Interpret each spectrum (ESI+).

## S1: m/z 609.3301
strong (>30%): 303.1750 [C22H23O+] 301.1640 180.1024 [C10H14NO2+]
medium (5-30%): 607.3672 607.3187 577.0685 565.2849 491.0334 484.2430 [C26H34N3O6+ (C7H11NO lost)] 466.2224 [C27H32NO6+ (C6H13N3O lost)] 464.2303 446.1953 426.2869 [C23H40NO6+ (C10H5N3O lost)] 395.0010 351.1888 337.1024 [C15H17N2O7+] 331.1458 281.0914 [C16H13N2O3+] 223.0308 205.1322 [C12H17N2O+] 182.1121 181.1028 162.0926 [C10H12NO+] 157.0994 126.0933 126.0588 124.0766 [C7H10NO+] 86.0990
Ion formula probably C33H45N4O7+. It comes off at 230 s.

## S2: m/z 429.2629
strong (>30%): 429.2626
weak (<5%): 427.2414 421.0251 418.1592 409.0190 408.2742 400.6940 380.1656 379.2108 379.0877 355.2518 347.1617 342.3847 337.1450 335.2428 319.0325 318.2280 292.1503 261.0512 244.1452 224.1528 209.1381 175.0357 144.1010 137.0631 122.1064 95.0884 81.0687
Ion formula probably C24H38NaO5+. A better scan would help confirm this. It comes off at 254 s.

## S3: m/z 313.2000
strong (>30%): 149.0591 [C9H9O2+ (C8H20O3 lost)]
medium (5-30%): 313.2002 [C17H29O5+ precursor] 105.0312
weak (<5%): 311.1659 293.0249 265.1617 261.1015 246.0910 238.0361 225.0991 195.0980 190.1515 135.0621 134.1070 120.0794 91.0535 85.0290 84.0811 77.0343
Ion formula probably C17H29O5+. A better scan would help confirm this. It comes off at 238 s.
Ranked candidates for C17H28O5 [M+H]+: 18% Arteether, CCOC1OC2OC3(C)CCC4C(C)CCC(C1C)C24OO3; 3% 7-O-methylkoninginin D, CCCCCCC(O)C1CC(OC)C2=C(O1)C(O)CCC2=O; 79% none of these

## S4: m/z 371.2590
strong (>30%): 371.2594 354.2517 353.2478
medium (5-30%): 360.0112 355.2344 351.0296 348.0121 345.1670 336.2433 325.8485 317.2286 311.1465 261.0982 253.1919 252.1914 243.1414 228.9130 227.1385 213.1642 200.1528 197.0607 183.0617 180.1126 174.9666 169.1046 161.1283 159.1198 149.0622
Composition C24H35O3+; not identified further. It comes off at 230 s.

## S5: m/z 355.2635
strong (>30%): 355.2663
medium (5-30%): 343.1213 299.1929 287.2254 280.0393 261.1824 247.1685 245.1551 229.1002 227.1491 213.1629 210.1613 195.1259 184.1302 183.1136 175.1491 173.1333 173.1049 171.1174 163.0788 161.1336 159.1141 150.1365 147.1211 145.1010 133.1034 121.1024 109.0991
Ion formula probably C24H35O2+. It comes off at 239 s.

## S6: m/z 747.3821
strong (>30%): 374.2797 373.2752 [C24H37O3+] 356.2632 355.2644 [C24H35O2+]
medium (5-30%): 668.3267 633.9007 630.9561 487.0842 455.2187 403.2284 [C27H31O3+] 392.2926 378.1954 375.2807 373.2146 [C26H29O2+] 371.0678 355.2264 [C23H31O3+] 208.0601 142.0182 141.0249
weak (<5%): 589.0559 546.6408 489.8636 476.0958 295.1317 [C19H19O3+] 246.1643 241.1366 184.0980 133.1086
C36H59O16+; most likely C36H58O16 as [M+H]+. No structure assigned. Likely class: Steroids and steroid derivatives. It comes off at 231 s.

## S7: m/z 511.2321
strong (>30%): 413.2693 [C24H38NaO4+ (H2O4S lost)]
medium (5-30%): 473.0520 460.2186 442.3254 432.2839 432.2511 431.2780 [C24H40NaO5+ (SO3 lost)] 414.2526 385.0936 [C15H22NaO8S+ (C9H18 lost)] 351.0100 339.2587 330.9347 325.1108 320.1083 313.1628 299.0436 293.1717 [C15H26NaO4+] 281.0617 251.0182 239.1800 227.1891 225.1461 [C11H22NaO3+] 199.1552 172.0936 140.0876 132.0525 123.0407 [C5H8NaO2+] 117.9964
C24H40NaO8S+; most likely C24H40O8S as [M+Na]+. No structure assigned. A better scan would help confirm this. It comes off at 238 s.

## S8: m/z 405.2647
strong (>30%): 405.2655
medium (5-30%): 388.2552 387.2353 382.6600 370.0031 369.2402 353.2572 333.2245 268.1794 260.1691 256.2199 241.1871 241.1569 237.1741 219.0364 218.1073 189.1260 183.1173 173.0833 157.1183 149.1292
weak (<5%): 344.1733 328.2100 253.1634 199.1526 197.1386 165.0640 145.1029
Ion formula probably C24H37O5+. It comes off at 244 s.

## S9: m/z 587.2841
strong (>30%): 587.2873 [C33H39N4O6+ precursor] 344.1733 343.1675
medium (5-30%): 585.3201 585.2726 466.2298 465.2184 [C30H29N2O3+ (C3H10N2O3 lost)] 464.2219 463.2101 [C28H31O6+ (C5H8N4 lost)] 462.1998 [C26H28N3O5+ (C7H11NO lost)] 445.2239 [C26H29N4O3+ (C7H10O3 lost)] 421.2319 [C22H33N2O6+ (C11H6N2 lost)] 418.2230 [C23H32NO6+ (C10H7N3 lost)] 406.2077 404.1986 360.2078 [C23H26N3O+] 347.1933 [C14H27N4O6+] 346.1969 [C15H28N3O6+] 333.1801 [C18H25N2O4+] 332.1768 [C21H22N3O+] 331.1619 [C13H23N4O6+] 301.1510 [C12H21N4O5+] 297.1289 [C22H17O+] 269.1331 [C21H17+]
weak (<5%): 517.5171 402.1826 [C24H24N3O3+ (C9H15NO3 lost)] 229.1441 195.0038
C33H39N4O6+; most likely C33H38N4O6 as [M+H]+. No structure assigned. It comes off at 250 s.
Ranked candidates for C33H38N4O6 [M+H]+: 30% C=CC1=C(C)C(Cc2[nH]c(C=c3[nH]c(=CC4=NC(=O)C(C)C4=CC)c(C)c3CCC(=O)O)c(CCC(=O)O)c2C)NC1=O; 70% none of these

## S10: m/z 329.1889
strong (>30%): 149.0587 [C9H9O2+ (C10H16N2O lost)]
medium (5-30%): 329.1934 327.2758 327.2076 314.2854 311.2589 309.2065 298.1053 292.1538 270.9372 259.0279 241.1343 [C15H17N2O+ (C4H8O2 lost)] 234.1281 [C17H16N+ (C2H9NO3 lost)] 215.9601 206.1159 204.0969 187.1116 [C13H15O+ (C6H10N2O2 lost)] 163.0094 159.0736 155.0564 154.0452 149.0333 [C7H5N2O2+ (C12H20O lost)] 145.0829 144.0791 138.0895 136.0968 [C5H14NO3+ (C14H11N lost)] 133.0998 79.0563
C19H25N2O3+; most likely C19H24N2O3 as [M+H]+. No structure assigned. A better scan would help confirm this. It comes off at 240 s.

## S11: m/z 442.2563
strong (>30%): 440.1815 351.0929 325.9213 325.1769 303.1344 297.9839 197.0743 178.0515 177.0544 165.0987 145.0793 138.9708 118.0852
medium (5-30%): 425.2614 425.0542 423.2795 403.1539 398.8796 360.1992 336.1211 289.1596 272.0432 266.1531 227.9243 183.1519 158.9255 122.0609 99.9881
Fragments with one fitting formula: 122.0609 C7H8NO+, 118.0852 C5H12NO2+. It comes off at 241 s.

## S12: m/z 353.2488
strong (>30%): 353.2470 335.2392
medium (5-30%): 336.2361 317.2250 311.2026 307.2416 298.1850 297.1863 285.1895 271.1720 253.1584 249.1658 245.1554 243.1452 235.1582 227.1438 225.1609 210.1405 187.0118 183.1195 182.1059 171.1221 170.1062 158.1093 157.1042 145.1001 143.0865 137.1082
Ion formula probably C24H33O2+. Possibly formed in the source. It comes off at 254 s.

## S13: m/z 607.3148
strong (>30%): 607.3127 [C33H43N4O7+ precursor] 291.1734 [C21H23O+] 166.0866 [C9H12NO2+]
medium (5-30%): 605.3023 589.3170 482.2347 [C31H32NO4+ (C2H11N3O3 lost)] 480.2198 [C31H30NO4+ (C2H13N3O3 lost)] 358.1550 [C22H20N3O2+] 357.1473 305.1524 303.1713 [C17H23N2O3+] 303.1406 289.1539 [C16H21N2O3+] 180.1049 167.0893 148.0759 [C9H10NO+]
weak (<5%): 604.4090 501.1775 455.2910 [C27H39N2O4+ (C6H4N2O3 lost)] 341.1552 [C24H21O2+] 339.1422 [C17H23O7+] 293.1748 292.1690 [C20H22NO+] 278.9534 274.1617 231.1429 166.2160 164.0714 [C9H10NO2+]
C33H43N4O7+; most likely C33H42N4O7 as [M+H]+. No structure assigned. It comes off at 245 s.

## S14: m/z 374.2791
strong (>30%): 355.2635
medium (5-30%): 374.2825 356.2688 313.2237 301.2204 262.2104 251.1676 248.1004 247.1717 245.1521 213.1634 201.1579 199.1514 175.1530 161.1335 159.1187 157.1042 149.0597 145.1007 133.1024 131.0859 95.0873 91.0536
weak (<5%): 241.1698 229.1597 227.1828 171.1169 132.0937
Candidate ion formulas, none certain: C22H36N3O2+ 0.36. Fragments with one fitting formula: 161.1335 C12H17+, 133.1024 C10H13+, 131.0859 C10H11+. It comes off at 236 s.

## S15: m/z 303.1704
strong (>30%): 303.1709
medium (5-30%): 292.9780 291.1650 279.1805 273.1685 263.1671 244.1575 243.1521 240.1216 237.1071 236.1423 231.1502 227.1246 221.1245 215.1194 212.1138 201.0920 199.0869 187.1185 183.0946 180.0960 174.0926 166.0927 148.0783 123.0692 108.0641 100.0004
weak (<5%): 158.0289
Ion formula probably C17H23N2O3+. It comes off at 248 s.

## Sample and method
Source: Homo sapiens
Acquired on: impact
Study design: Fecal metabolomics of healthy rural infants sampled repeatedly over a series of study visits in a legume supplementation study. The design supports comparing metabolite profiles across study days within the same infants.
Time: day 2
Material: feces
Method: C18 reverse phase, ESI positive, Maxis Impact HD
Clinical group: healthy
Extract: ethanol-water (9:1)
Data set: Malawi Legume Study
Accession: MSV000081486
